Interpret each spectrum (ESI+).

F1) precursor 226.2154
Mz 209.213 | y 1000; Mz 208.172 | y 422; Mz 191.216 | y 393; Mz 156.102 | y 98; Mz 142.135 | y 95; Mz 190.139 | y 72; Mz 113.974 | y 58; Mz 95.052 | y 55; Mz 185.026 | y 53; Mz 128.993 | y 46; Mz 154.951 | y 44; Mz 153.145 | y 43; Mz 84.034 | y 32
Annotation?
Best ion formula, uncertain: C14H28NO+. (p = 0.65). Eluted at 44 s.

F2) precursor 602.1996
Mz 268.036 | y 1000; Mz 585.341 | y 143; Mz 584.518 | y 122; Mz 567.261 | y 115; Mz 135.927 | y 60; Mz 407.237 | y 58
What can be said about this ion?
Ranked ion formulas (unconfirmed): C33H32NO10+ (43% of fragment height). Eluted at 173 s.

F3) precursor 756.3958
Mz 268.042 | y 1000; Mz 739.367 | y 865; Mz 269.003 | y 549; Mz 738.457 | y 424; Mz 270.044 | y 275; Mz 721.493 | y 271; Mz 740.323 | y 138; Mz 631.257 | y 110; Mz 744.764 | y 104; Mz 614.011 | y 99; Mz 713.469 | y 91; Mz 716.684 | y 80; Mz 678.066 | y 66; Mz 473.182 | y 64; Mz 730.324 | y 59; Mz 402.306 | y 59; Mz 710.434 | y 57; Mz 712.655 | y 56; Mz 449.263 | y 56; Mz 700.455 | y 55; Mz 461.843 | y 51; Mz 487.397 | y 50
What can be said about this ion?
Unassigned. Eluted at 189 s.

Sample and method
Species: Homo sapiens
Mass spectrometer: LTQ Orbitrap Velos
Study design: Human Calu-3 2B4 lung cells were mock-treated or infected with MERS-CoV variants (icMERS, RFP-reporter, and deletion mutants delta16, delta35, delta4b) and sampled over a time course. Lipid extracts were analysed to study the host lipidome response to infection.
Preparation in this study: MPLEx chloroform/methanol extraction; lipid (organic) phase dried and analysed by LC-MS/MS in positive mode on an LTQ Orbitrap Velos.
Time: 3 hours
Material: Calu-3 2B4 cells
Method: lipidomics, positive mode
Treatment: MERS-CoV delta16 mutant infection
Data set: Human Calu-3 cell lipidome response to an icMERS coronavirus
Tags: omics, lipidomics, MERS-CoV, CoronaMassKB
